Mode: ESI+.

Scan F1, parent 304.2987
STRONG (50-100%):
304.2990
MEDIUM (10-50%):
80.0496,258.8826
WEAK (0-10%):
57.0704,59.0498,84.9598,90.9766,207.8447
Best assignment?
Cetylpyridinium, CCCCCCCCCCCCCCCC[n+]1ccccc1 or a close isomer (C21H38N, [M]+). RT = 6.8 min

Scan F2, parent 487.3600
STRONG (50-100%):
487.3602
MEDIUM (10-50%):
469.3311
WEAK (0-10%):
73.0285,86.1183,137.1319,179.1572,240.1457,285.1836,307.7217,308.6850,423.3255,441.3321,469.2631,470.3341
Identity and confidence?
The ion is C25H52NaO7+. Another ion of the same compound would help confirm this. RT = 7.3 min

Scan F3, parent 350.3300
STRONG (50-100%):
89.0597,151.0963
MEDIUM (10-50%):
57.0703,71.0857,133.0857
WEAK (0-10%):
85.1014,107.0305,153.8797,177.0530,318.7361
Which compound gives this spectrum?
Small ions: 133.0857 C6H13O3+, 89.0597 C4H9O2+, 85.1014 C6H13+, 71.0857 C5H11+, 57.0703 C4H9+. RT = 7.4 min

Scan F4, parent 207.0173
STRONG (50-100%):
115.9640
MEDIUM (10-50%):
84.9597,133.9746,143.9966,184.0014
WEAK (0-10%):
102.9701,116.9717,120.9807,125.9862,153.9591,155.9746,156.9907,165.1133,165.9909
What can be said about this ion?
Reads as inorganic or metal-containing ion. RT = 7.6 min

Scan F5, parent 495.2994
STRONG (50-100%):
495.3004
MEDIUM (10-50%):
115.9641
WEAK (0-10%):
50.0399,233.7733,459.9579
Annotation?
The ion is C29H45NaO3P+. Another ion of the same compound would help confirm this. RT = 8.8 min

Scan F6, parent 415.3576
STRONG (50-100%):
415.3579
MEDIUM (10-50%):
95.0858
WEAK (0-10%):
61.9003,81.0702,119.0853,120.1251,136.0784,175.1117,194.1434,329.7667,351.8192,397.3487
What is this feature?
Ion formula probably C28H47O2+. Likely class: Steroids and steroid derivatives. RT = 8.9 min.
Peak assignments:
  m/z 415.3579 C28H47O2+ precursor
  m/z 175.1117 C12H15O+
  m/z 119.0853 C9H11+
  m/z 95.0858 C7H11+
  m/z 81.0702 C6H9+
Ranked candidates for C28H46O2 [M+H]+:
  7-Ketocampesterol, CC(C)C(C)CCC(C)C1CCC2C3C(=O)C=C4CC(O)CCC4(C)C3CCC12C (14%)
  CC(C)C(C)CCC(C)C1CCC2C3C(C=O)=C4CC(O)CCC4(C)C3CCC12C (7%)
  CC(C)CCCC(C)C1CCC2C3C(=O)C=C4C(C)(C)OCCC4(C)C3CCC12C (6%)
  CC(CCCC(C)(C)C)C1CCC2C3C(=O)C=C4CC(O)CCC4(C)C3CCC12C (5%)
  COC1CCC2(C)C(=CC(=O)C3C2CCC2(C)C(C(C)CCCC(C)C)CCC32)C1 (4%)
  something else (64%)

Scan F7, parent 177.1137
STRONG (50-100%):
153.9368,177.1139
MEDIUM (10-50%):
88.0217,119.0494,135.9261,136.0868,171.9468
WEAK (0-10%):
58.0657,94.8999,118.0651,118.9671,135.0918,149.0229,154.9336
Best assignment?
Ion formula probably C9H13N4+. This scan alone may not settle the call. RT = 8.9 min

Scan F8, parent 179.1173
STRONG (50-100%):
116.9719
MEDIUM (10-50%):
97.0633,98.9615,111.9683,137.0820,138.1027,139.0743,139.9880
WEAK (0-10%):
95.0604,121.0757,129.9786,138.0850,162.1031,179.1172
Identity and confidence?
Small ions: 138.1027 C7H12N3+, 137.0820 C6H9N4+, 121.0757 C7H9N2+. RT = 9.5 min

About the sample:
Species: Homo sapiens
Instrument: Q Exactive
Preparation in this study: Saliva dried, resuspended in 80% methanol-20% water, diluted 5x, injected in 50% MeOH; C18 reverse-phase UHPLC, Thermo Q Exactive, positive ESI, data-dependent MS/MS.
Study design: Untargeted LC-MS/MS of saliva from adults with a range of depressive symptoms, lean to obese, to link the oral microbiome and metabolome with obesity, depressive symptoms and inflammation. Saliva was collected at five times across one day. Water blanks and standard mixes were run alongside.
Extract: 80% methanol
Material: saliva
Time: 12:00 h
Title: SEED - Saliva Dataset
MassIVE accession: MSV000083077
